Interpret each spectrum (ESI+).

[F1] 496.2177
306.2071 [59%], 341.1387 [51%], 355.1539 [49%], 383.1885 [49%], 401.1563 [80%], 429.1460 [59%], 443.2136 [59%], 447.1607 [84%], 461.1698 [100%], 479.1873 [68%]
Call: The ion is C24H34NO10+. Retention 6.8 min.

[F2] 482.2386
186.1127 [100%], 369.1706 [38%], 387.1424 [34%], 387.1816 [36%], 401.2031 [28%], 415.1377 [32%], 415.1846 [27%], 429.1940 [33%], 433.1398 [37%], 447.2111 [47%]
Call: The ion is C24H36NO9+. Retention 6.8 min.

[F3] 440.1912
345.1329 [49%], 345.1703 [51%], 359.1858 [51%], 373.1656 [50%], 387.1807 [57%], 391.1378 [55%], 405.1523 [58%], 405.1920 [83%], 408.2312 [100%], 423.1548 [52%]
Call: C21H30NO9+; most likely C21H26O9 as [M+NH4]+. No structure assigned. Confidence 0.94. Retention 6.8 min.
Assigned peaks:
  m/z 345.1703 C20H25O5+ (loss of CH5NO4)
  m/z 345.1329 C19H21O6+ (loss of C2H9NO3)

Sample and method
Source given for the study: Ocean Environmental Samples
MS platform: Q Exactive
Study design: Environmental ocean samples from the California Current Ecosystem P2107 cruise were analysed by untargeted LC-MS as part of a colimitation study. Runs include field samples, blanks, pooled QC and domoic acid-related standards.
Method: Q Exactive
Dataset: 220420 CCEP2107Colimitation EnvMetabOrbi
